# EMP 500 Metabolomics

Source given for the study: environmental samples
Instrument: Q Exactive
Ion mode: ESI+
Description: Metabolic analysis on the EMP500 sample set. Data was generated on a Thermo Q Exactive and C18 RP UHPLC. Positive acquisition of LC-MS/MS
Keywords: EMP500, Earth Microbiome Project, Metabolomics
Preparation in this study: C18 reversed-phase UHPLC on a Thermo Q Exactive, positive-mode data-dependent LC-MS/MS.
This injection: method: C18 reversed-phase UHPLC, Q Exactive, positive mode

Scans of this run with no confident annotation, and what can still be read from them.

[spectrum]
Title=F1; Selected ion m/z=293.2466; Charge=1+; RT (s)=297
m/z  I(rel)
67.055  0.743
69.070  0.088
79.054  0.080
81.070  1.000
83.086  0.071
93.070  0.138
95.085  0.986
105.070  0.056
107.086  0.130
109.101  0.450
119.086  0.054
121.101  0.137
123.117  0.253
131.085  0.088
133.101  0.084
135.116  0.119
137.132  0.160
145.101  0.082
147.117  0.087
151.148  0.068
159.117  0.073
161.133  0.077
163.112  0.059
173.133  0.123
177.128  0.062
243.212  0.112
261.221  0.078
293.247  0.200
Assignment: Tentatively the lipid FA 18:3 methyl ester (C19H32O2, [M+H]+). Estimated probability 0.59.
Assigned peaks: 293.247 C19H33O2+ (precursor) | 261.221 C18H29O+ loss of CH4O | 243.212 C18H27+ loss of CH6O2 | 177.128 C12H17O+ | 163.112 C11H15O+ | 161.133 C12H17+ | 159.117 C12H15+ | 151.148 C11H19+ | 147.117 C11H15+ | 145.101 C11H13+ | 137.132 C10H17+ | 135.116 C10H15+ | 133.101 C10H13+ | 131.085 C10H11+ | 123.117 C9H15+ | 121.101 C9H13+ | 119.086 C9H11+ | 109.101 C8H13+ | 107.086 C8H11+ | 105.070 C8H9+ | 95.085 C7H11+ | 93.070 C7H9+ | 83.086 C6H11+ | 81.070 C6H9+ | 79.054 C6H7+ | 69.070 C5H9+ | 67.055 C5H7+

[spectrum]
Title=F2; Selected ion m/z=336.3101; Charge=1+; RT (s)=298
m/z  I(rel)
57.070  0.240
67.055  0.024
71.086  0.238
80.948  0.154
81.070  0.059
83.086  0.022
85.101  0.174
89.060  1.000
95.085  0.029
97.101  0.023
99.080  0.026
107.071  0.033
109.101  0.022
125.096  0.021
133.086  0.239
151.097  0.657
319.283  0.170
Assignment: [M+NH4]+ of C18H38O4; probably Triethylene Glycol Monododecyl Ether, CCCCCCCCCCCCOCCOCCOCCO or a near isomer. Estimated probability 0.79.
Assigned peaks: 319.283 C18H39O4+ loss of NH3 | 151.097 C6H15O4+ | 85.101 C6H13+ | 81.070 C6H9+ | 71.086 C5H11+ | 57.070 C4H9+
Possible structures for C18H38O4 [M+NH4]+ (probability): 79% Triethylene Glycol Monododecyl Ether, CCCCCCCCCCCCOCCOCCOCCO | 3% 2-[2-[2-(10-methylundecoxy)ethoxy]ethoxy]ethanol, CC(C)CCCCCCCCCOCCOCCOCCO | 18% other

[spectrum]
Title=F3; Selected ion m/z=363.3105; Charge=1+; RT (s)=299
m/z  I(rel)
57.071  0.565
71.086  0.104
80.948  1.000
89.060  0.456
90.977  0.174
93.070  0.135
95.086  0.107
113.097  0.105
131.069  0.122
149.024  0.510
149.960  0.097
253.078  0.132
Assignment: Ion formula C20H43O5+; adduct and structure open.

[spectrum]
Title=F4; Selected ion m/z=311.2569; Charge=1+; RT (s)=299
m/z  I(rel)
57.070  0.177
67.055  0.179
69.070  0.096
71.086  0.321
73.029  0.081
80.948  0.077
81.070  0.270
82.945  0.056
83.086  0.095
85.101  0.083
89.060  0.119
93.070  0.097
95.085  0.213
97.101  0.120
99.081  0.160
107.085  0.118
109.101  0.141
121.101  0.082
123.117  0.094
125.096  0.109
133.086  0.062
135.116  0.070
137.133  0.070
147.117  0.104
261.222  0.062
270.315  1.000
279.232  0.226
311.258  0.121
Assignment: Ion formula C19H35O3+; adduct and structure open. Estimated probability 1.00.
Assigned peaks: 311.258 C19H35O3+ (precursor) | 279.232 C18H31O2+ loss of CH4O | 261.222 C18H29O+ loss of CH6O2 | 147.117 C11H15+ | 137.133 C10H17+ | 135.116 C10H15+ | 125.096 C8H13O+ | 123.117 C9H15+ | 121.101 C9H13+ | 109.101 C8H13+ | 107.085 C8H11+ | 99.081 C6H11O+ | 97.101 C7H13+ | 95.085 C7H11+ | 93.070 C7H9+ | 85.101 C6H13+ | 83.086 C6H11+ | 81.070 C6H9+ | 73.029 C3H5O2+ | 71.086 C5H11+ | 69.070 C5H9+ | 67.055 C5H7+ | 57.070 C4H9+

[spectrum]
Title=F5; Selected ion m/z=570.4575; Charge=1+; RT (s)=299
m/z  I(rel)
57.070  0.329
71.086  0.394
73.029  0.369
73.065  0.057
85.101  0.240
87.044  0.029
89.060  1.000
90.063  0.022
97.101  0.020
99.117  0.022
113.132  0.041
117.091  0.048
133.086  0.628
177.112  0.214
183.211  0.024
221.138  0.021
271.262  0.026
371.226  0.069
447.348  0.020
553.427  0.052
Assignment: Tentatively CCCCCCCCCCCCCOCCOCCOCCOCCOCCOCCOCCOCCO or a related isomer (C29H60O9, [M+NH4]+). Estimated probability 0.54.
Assigned peaks: 371.226 C16H35O9+ | 177.112 C8H17O4+ | 133.086 C6H13O3+ | 117.091 C6H13O2+ | 113.132 C8H17+ | 89.060 C4H9O2+ | 85.101 C6H13+ | 73.065 C4H9O+ | 73.029 C3H5O2+ | 71.086 C5H11+ | 57.070 C4H9+
Possible structures for C29H60O9 [M+NH4]+ (probability): 54% CCCCCCCCCCCCCOCCOCCOCCOCCOCCOCCOCCOCCO | 5% CC(C)CCCCCCCCCCOCCOCCOCCOCCOCCOCCOCCOCCO | 4% CCCCCCCCCCCC(C)OCCOCCOCCOCCOCCOCCOCCOCCO | 37% other

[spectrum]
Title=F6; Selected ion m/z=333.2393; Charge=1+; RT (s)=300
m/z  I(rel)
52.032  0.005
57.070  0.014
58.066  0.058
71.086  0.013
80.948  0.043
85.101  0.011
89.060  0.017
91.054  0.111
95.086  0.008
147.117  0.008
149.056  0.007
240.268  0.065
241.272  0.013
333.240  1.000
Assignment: Tentative composition C19H34NaO3+.

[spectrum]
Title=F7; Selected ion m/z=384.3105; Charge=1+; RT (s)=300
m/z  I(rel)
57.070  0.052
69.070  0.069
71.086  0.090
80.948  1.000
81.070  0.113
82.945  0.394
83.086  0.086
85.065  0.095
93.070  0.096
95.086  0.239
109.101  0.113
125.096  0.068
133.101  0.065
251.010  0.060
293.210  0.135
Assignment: C22H42NO4+; most likely C22H38O4 as [M+NH4]+. No structure assigned. Much of the strong signal is not assigned to this ion.

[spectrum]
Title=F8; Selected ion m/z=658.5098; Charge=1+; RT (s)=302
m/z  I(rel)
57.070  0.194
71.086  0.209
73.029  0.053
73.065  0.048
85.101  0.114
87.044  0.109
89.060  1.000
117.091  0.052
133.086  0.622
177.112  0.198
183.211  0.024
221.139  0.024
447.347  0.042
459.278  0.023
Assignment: Tentatively C13-Alcohol-10-ethoxylate, CCCCCCCCCCCCCOCCOCCOCCOCCOCCOCCOCCOCCOCCOCCO or a related isomer (C33H68O11, [M+NH4]+). Estimated probability 0.52.
Assigned peaks: 177.112 C8H17O4+ | 133.086 C6H13O3+ | 117.091 C6H13O2+ | 89.060 C4H9O2+ | 87.044 C4H7O2+ | 85.101 C6H13+ | 73.065 C4H9O+ | 73.029 C3H5O2+ | 71.086 C5H11+ | 57.070 C4H9+
Possible structures for C33H68O11 [M+NH4]+ (probability): 38% C13-Alcohol-10-ethoxylate, CCCCCCCCCCCCCOCCOCCOCCOCCOCCOCCOCCOCCOCCOCCO | 4% CC(C)CCCCCCCCCCOCCOCCOCCOCCOCCOCCOCCOCCOCCOCCO | 58% other

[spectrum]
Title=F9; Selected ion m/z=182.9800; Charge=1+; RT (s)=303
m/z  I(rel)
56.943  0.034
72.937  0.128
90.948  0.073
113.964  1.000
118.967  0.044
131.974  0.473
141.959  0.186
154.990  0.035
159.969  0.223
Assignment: Reads as inorganic or metal-containing ion. Estimated probability 0.80.

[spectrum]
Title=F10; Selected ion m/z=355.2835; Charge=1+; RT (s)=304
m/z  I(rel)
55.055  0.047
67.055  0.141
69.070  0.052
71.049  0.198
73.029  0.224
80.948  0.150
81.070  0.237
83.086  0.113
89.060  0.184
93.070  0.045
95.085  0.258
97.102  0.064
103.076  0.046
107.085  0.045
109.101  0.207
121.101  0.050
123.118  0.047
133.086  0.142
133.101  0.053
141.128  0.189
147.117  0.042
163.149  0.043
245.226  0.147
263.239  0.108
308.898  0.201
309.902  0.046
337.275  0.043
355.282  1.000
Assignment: Low-mass fragments fit 163.149 C12H19+, 147.117 C11H15+, 141.128 C9H17O+, 133.101 C10H13+, 133.086 C6H13O3+, 123.118 C9H15+, 121.101 C9H13+, 109.101 C8H13+, 107.085 C8H11+, 103.076 C5H11O2+, 97.102 C7H13+, 95.085 C7H11+, 93.070 C7H9+, 89.060 C4H9O2+, 83.086 C6H11+, 81.070 C6H9+, 73.029 C3H5O2+, 71.049 C4H7O+, 69.070 C5H9+, 67.055 C5H7+, 55.055 C4H7+. Possible markers: 133.086 (polyethylene glycol unit), 89.060 (polyethylene glycol unit). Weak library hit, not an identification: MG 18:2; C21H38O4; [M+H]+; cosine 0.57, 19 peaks. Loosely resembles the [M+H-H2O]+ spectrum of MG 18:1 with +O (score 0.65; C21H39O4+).

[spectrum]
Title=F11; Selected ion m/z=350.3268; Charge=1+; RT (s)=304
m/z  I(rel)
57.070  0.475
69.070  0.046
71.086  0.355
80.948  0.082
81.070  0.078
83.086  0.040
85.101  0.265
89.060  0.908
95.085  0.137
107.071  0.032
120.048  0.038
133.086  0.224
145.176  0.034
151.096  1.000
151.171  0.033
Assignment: Tentatively 2-[2-(2-tridecoxyethoxy)ethoxy]ethanol, CCCCCCCCCCCCCOCCOCCOCCO or a related isomer (C19H40O4, [M+NH4]+). Estimated probability 0.57.
Assigned peaks: 151.096 C6H15O4+ | 95.085 C7H11+ | 85.101 C6H13+ | 81.070 C6H9+ | 71.086 C5H11+ | 69.070 C5H9+ | 57.070 C4H9+
Possible structures for C19H40O4 [M+NH4]+ (probability): 57% 2-[2-(2-tridecoxyethoxy)ethoxy]ethanol, CCCCCCCCCCCCCOCCOCCOCCO | 7% 2-[2-[2-(11-methyldodecoxy)ethoxy]ethoxy]ethanol, CC(C)CCCCCCCCCCOCCOCCOCCO | 36% other

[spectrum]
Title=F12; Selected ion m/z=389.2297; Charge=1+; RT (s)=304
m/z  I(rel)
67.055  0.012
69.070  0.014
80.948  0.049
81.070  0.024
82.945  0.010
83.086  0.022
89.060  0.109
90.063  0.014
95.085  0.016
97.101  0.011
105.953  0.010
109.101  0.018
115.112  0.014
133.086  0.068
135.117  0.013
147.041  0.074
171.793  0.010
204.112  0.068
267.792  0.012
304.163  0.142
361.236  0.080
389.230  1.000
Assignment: Tentative composition C23H33O5+. A better scan would help confirm this. Estimated probability 0.81.
Assigned peaks: 389.230 C23H33O5+ (precursor) | 361.236 C22H33O4+ loss of CO | 135.117 C10H15+ | 115.112 C7H15O+ | 109.101 C8H13+ | 97.101 C7H13+ | 95.085 C7H11+ | 83.086 C6H11+ | 81.070 C6H9+ | 69.070 C5H9+ | 67.055 C5H7+

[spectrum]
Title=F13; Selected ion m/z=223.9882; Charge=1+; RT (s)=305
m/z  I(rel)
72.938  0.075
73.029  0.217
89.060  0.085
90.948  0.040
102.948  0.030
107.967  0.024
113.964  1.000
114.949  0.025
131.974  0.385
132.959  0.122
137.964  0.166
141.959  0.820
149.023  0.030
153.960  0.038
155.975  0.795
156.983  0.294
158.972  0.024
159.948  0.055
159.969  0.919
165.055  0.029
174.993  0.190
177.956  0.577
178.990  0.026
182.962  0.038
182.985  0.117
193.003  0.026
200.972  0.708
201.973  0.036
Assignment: Reads as inorganic or metal-containing ion. Estimated probability 0.80.

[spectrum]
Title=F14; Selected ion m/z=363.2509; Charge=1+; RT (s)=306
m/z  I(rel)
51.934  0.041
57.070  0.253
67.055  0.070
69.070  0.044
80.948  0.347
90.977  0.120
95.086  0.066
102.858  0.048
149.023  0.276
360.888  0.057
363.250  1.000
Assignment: Ion formula C20H36NaO4+; adduct and structure open. This ion alone may not settle the call.

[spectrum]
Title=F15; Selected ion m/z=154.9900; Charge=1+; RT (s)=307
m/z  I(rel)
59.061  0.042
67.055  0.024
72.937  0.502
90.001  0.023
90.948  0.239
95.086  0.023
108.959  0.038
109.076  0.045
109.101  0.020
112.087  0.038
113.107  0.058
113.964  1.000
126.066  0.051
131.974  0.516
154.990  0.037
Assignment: Reads as inorganic or metal-containing ion. Estimated probability 0.80.

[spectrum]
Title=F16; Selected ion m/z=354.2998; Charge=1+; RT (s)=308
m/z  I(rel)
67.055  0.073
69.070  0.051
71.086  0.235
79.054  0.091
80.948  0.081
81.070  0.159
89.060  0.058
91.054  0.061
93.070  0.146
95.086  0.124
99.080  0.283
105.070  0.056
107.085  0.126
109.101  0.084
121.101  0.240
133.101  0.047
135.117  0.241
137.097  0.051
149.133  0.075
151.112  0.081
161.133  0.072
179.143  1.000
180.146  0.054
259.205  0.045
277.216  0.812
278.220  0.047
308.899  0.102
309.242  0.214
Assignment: Tentatively the lipid FA 20:3;O methyl ester (C21H36O3, [M+NH4]+). Estimated probability 0.54.
Assigned peaks: 309.242 C19H33O3+ loss of C2H7N | 277.216 C18H29O2+ loss of C3H11NO | 259.205 C18H27O+ loss of C3H13NO2 | 179.143 C12H19O+ | 161.133 C12H17+ | 151.112 C10H15O+ | 149.133 C11H17+ | 137.097 C9H13O+ | 135.117 C10H15+ | 133.101 C10H13+ | 121.101 C9H13+ | 109.101 C8H13+ | 107.085 C8H11+ | 105.070 C8H9+ | 99.080 C6H11O+ | 95.086 C7H11+ | 93.070 C7H9+ | 91.054 C7H7+ | 81.070 C6H9+ | 79.054 C6H7+ | 71.086 C5H11+ | 69.070 C5H9+ | 67.055 C5H7+

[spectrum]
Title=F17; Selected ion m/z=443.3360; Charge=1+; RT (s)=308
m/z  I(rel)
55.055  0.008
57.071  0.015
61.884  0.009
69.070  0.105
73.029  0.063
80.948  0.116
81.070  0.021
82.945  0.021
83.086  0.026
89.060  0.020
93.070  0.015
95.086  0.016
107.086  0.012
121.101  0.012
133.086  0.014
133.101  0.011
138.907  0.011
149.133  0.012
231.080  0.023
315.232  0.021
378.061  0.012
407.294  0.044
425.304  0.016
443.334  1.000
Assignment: Low-mass fragments fit 149.133 C11H17+, 133.101 C10H13+, 121.101 C9H13+, 107.086 C8H11+, 95.086 C7H11+, 93.070 C7H9+, 89.060 C4H9O2+, 83.086 C6H11+, 81.070 C6H9+, 73.029 C3H5O2+, 69.070 C5H9+, 57.071 C4H9+, 55.055 C4H7+. Possible markers: 89.060 (polyethylene glycol unit).

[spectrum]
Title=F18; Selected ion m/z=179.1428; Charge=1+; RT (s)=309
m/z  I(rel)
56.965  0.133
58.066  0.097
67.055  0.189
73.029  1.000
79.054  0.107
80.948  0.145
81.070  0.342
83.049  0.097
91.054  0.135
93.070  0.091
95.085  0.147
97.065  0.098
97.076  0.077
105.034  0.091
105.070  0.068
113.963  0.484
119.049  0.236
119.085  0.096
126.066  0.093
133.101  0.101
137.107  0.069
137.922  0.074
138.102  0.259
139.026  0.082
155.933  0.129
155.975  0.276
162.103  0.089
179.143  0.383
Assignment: Ion formula C12H19O+; adduct and structure open. A better scan would help confirm this.

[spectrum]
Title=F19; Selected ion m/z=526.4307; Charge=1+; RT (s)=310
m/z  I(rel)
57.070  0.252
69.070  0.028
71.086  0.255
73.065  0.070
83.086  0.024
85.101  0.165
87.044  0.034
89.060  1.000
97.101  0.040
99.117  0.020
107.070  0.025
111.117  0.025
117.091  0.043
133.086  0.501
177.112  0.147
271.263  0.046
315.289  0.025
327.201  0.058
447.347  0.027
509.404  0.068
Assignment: Tentatively CCCCCCCCCCCCCOCCOCCOCCOCCOCCOCCOCCO or a related isomer (C27H56O8, [M+NH4]+). Estimated probability 0.69.
Assigned peaks: 509.404 C27H57O8+ loss of NH3 | 327.201 C14H31O8+ | 271.263 C17H35O2+ | 117.091 C6H13O2+ | 85.101 C6H13+ | 73.065 C4H9O+ | 71.086 C5H11+ | 57.070 C4H9+
Possible structures for C27H56O8 [M+NH4]+ (probability): 69% CCCCCCCCCCCCCOCCOCCOCCOCCOCCOCCOCCO | 4% CC(C)CCCCCCCCCCOCCOCCOCCOCCOCCOCCOCCO | 27% other
